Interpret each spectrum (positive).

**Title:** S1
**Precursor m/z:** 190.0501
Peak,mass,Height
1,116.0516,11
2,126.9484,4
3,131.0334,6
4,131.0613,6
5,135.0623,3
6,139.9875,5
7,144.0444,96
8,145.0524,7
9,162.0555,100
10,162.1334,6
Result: Likely Kynurenic acid, O=C(O)c1cc(=O)c2ccccc2[nH]1 (C10H7NO3, [M+H]+). Confidence 0.76. It comes off at 1.2 min.
Candidates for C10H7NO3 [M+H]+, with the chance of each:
- Kynurenic acid, O=C(O)c1cc(=O)c2ccccc2[nH]1 76%
- 8-hydroxy-2-quinolinecarboxylic acid, O=C(O)c1ccc2cccc(O)c2n1 5%
- something else 19%
Annotated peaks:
- 162.0555 C9H8NO2+ (loss of CO)
- 144.0444 C9H6NO+ (loss of CH2O2)

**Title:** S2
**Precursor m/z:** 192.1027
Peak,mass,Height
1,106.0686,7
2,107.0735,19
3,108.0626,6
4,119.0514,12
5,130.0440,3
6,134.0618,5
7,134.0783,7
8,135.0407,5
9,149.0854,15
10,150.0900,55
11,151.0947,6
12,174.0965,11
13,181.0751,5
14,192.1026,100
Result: Ion formula C11H14NO2+; adduct and structure open. A better scan would help confirm this. It comes off at 2.4 min.

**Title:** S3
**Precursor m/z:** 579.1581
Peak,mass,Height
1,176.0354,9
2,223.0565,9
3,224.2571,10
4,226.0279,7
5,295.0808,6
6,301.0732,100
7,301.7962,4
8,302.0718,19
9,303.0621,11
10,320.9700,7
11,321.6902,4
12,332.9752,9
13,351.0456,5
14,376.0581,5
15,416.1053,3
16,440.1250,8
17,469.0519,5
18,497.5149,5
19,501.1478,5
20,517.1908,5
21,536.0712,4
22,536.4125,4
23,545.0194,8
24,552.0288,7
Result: Tentative composition C36H30NaO2P2+. A better scan would help confirm this. It comes off at 2.5 min.

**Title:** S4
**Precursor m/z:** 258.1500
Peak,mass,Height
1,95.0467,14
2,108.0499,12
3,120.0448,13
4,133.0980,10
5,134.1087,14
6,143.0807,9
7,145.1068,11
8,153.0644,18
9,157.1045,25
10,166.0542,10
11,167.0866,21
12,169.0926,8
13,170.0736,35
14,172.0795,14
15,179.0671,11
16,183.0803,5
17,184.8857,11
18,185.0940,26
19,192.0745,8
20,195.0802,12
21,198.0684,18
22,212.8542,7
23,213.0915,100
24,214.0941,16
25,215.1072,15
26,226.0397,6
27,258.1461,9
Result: Tentative composition C16H20NO2+. Confidence 0.52. It comes off at 3.0 min.
Annotated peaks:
- 258.1461 precursor
- 215.1072 C14H15O2+ (loss of C2H5N)
- 213.0915 C14H13O2+ (loss of C2H7N)
- 198.0684 C13H10O2+•
- 195.0802 C14H11O+ (loss of C2H9NO)
- 183.0803 C13H11O+ (loss of C3H9NO)
- 170.0736 C12H10O+•
- 167.0866 C13H11+ (loss of C3H9NO2)
- 134.1087 C10H14+•
- 120.0448 C7H6NO+

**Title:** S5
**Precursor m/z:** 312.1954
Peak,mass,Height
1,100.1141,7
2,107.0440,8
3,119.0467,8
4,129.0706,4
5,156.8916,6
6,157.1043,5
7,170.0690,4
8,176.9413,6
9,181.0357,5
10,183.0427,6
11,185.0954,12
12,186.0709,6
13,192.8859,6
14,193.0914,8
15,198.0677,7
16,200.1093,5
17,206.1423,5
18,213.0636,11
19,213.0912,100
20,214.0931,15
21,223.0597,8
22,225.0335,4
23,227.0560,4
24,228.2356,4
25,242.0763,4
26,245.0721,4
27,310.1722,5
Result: Tentative composition C20H26NO2+. Confidence 0.87. It comes off at 3.7 min.
Annotated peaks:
- 213.0912 C14H13O2+ (loss of C6H13N)
- 185.0954 C13H13O+
- 129.0706 C10H9+

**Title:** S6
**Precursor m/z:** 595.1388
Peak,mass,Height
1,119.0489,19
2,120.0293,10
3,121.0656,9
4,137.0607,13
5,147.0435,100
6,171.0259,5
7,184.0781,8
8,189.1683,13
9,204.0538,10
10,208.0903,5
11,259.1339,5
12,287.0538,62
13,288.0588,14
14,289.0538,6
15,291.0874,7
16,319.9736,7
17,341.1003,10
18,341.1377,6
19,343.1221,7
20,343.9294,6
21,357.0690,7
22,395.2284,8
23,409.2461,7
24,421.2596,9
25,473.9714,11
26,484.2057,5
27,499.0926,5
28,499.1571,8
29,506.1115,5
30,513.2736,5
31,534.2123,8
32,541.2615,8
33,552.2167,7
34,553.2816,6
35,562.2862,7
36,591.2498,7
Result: Tentative composition C30H27O13+. A better scan would help confirm this. Confidence 0.87. It comes off at 4.0 min.
Annotated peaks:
- 357.0690 C11H17O13+
- 341.1377 C20H21O5+
- 341.1003 C19H17O6+
- 291.0874 C15H15O6+
- 289.0538 C11H13O9+
- 287.0538 C15H11O6+
- 259.1339 C16H19O3+
- 147.0435 C9H7O2+
- 137.0607 C8H9O2+
- 121.0656 C8H9O+
- 119.0489 C8H7O+

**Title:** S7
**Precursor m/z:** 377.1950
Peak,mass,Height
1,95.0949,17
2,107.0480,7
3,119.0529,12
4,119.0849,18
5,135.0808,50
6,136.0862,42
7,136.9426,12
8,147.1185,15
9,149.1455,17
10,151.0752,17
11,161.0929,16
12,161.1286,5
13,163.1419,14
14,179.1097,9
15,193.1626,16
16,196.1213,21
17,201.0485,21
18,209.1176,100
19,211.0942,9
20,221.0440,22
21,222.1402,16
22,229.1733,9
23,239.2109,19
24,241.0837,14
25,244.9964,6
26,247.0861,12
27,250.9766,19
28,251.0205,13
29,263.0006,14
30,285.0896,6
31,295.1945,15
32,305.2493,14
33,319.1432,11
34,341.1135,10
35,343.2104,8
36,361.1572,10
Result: Tentatively Bisphenol A bis(2,3-dihydroxypropyl) ether, CC(C)(c1ccc(OCC(O)CO)cc1)c1ccc(OCC(O)CO)cc1 (C21H28O6, [M+H]+). Some main peaks are unassigned, so the spectrum may be mixed. It comes off at 4.0 min.

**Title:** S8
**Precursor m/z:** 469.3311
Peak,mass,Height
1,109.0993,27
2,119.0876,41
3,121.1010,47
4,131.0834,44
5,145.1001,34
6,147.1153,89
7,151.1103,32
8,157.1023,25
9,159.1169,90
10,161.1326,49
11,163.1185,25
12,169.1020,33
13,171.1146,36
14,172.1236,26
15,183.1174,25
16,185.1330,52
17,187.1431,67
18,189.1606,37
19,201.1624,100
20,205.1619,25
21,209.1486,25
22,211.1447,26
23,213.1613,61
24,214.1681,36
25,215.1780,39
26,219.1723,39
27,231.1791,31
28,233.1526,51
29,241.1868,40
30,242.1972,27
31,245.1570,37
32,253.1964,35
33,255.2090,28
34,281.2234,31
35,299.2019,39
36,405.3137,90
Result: Ion formula C30H45O4+; adduct and structure open. It comes off at 4.6 min.

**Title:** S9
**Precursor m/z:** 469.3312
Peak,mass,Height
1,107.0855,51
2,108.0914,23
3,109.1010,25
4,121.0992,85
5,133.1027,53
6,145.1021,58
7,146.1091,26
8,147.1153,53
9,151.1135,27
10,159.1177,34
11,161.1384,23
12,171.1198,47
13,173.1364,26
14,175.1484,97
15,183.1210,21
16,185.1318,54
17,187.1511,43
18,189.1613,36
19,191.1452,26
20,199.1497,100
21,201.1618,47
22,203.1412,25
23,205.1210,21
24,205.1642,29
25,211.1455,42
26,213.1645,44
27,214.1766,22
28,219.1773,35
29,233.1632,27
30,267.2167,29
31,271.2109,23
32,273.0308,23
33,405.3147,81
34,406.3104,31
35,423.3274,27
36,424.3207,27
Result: Ion formula C30H45O4+; adduct and structure open. Some main peaks are unassigned, so the spectrum may be mixed. It comes off at 4.6 min.

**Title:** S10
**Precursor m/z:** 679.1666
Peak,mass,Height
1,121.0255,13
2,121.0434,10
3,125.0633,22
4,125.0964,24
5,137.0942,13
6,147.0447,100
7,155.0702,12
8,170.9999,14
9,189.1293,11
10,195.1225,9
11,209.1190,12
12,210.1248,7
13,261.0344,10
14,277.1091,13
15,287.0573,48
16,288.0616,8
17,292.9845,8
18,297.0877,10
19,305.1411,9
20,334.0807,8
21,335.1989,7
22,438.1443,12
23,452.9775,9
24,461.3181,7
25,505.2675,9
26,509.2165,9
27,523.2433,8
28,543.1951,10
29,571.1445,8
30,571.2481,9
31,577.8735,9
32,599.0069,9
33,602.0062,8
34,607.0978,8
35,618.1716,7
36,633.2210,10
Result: Tentative composition C34H31O15+. A better scan would help confirm this. Confidence 0.71. It comes off at 4.7 min.
Annotated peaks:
- 571.1445 C28H27O13+
- 438.1443 C28H22O5+•
- 305.1411 C17H21O5+
- 287.0573 C15H11O6+
- 277.1091 C15H17O5+
- 209.1190 C12H17O3+
- 155.0702 C8H11O3+
- 147.0447 C9H7O2+
- 125.0964 C8H13O+

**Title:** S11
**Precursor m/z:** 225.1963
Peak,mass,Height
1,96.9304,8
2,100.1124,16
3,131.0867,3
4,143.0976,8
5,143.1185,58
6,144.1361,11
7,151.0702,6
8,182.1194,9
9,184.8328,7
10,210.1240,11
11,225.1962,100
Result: Tentatively Dicyclohexylurea, O=C(NC1CCCCC1)NC1CCCCC1 (C13H24N2O, [M+H]+). Confidence 0.69. It comes off at 4.8 min.
Candidates, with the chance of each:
- Dicyclohexylurea, O=C(NC1CCCCC1)NC1CCCCC1 as [M+H]+ 69%
- 1-cyclohexyl-3-(6-hydroxyhexyl)urea, O=C(NCCCCCCO)NC1CCCCC1 as [M+H-H2O]+ 4%
- something else 27%
Annotated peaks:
- 225.1962 precursor
- 143.1185 C7H15N2O+ (loss of C6H10)
- 100.1124 C6H14N+

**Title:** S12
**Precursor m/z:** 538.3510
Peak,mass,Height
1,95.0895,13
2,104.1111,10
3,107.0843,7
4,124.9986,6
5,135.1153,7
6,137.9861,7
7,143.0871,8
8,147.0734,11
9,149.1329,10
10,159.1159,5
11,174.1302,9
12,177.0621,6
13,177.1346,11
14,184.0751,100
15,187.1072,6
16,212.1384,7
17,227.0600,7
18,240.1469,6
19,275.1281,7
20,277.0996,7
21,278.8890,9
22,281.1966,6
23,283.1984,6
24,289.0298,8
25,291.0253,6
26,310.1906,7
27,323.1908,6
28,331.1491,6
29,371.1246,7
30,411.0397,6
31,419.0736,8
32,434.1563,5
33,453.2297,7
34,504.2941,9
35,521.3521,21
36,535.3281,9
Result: Ion C26H53NO8P+, likely [M+H]+ of C26H52NO8P; structure open. Confidence 0.79. It comes off at 5.2 min.
Annotated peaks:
- 275.1281 C16H19O4+
- 184.0751 C12H10NO+
- 159.1159 C12H15+
- 149.1329 C11H17+
- 107.0843 C8H11+

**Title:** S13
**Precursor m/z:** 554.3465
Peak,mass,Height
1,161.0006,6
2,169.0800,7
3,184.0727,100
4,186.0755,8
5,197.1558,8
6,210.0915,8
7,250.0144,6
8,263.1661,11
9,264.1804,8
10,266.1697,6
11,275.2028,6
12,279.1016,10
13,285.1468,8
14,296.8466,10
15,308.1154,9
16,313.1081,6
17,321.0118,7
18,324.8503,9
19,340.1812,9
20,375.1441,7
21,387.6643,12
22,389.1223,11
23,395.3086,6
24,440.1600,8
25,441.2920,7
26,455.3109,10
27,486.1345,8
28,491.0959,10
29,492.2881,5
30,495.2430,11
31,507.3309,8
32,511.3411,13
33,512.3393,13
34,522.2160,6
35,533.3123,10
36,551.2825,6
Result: Tentative composition C26H53NO9P+. A better scan would help confirm this. Confidence 0.77. It comes off at 5.2 min.
Annotated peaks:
- 511.3411 C25H52O8P+ (loss of HNCO)
- 455.3109 C22H48O7P+ (loss of C4H5NO2)
- 275.2028 C18H27O2+
- 264.1804 C12H26NO5+
- 263.1661 C16H23O3+
- 210.0915 C14H12NO+
- 184.0727 C5H15NO4P+
- 161.0006 C5H6O4P+

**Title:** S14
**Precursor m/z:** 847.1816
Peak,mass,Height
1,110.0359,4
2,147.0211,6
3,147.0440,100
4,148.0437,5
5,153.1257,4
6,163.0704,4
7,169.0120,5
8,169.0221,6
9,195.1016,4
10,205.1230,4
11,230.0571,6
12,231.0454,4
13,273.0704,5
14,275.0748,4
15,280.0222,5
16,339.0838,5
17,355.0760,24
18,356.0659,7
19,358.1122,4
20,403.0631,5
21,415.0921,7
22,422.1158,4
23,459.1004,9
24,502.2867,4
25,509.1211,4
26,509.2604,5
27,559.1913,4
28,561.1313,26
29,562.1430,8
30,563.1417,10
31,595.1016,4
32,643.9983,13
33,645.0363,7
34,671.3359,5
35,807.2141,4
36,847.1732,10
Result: [M+Na]+ of C43H36O17; a weak lead is CC(=O)OC1C(COC(=O)C=Cc2ccc(O)cc2)OC(Oc2c(-c3ccc(O)cc3)oc3cc(O)cc(O)c3c2=O)C(OC(=O)C=Cc2ccc(O)cc2)C1OC(C)=O or something close to it. Likely class: Flavonoids. A better scan would help confirm this. Confidence 0.52. It comes off at 5.3 min.
Candidates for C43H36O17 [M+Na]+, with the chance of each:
- CC(=O)OC1C(COC(=O)C=Cc2ccc(O)cc2)OC(Oc2c(-c3ccc(O)cc3)oc3cc(O)cc(O)c3c2=O)C(OC(=O)C=Cc2ccc(O)cc2)C1OC(C)=O 25%
- CC(=O)OC1C(Oc2c(-c3ccc(O)cc3)oc3cc(O)cc(O)c3c2=O)OC(COC(=O)C=Cc2ccc(O)cc2)C(OC(=O)C=Cc2ccc(O)cc2)C1OC(C)=O 20%
- CC(=O)OCC1OC(Oc2c(-c3ccc(O)cc3)oc3cc(O)cc(O)c3c2=O)C(OC(=O)C=Cc2ccc(O)cc2)C(OC(C)=O)C1OC(=O)C=Cc1ccc(O)cc1 8%
- something else 47%
Annotated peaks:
- 339.0838 C17H16NaO6+
- 195.1016 C11H15O3+
- 147.0440 C9H7O2+

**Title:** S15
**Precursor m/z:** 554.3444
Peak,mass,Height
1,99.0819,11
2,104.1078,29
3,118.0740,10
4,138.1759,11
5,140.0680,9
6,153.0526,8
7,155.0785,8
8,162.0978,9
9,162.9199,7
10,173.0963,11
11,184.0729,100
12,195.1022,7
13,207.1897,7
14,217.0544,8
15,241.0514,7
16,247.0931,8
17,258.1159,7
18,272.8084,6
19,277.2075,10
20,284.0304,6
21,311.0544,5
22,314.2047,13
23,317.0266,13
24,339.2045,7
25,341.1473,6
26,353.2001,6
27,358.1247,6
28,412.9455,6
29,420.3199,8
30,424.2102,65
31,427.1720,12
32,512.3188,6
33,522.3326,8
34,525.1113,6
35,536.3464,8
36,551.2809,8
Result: Ion C26H53NO9P+, likely [M+H]+ of C26H52NO9P; structure open. Confidence 0.74. It comes off at 5.3 min.
Annotated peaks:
- 424.2102 C18H35NO8P+
- 358.1247 C12H25NO9P+
- 247.0931 C7H20O7P+
- 195.1022 C11H15O3+
- 184.0729 C5H15NO4P+
- 173.0963 C12H13O+
- 104.1078 C5H14NO+

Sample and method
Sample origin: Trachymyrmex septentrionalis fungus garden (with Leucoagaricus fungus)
MS platform: maXis
Run details: latitude and longitude as deposited: 40.89 N, 72.82 W; setting: New York (colony collection site); material: fungus garden; extract: dichloromethane-methanol 2:1; health: healthy; method: UPLC C18 reversed phase, maXis Q-TOF, ESI positive
Study: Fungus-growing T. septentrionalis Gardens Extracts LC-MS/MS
Keywords: Trachymyrmex septentrionalis
Accession: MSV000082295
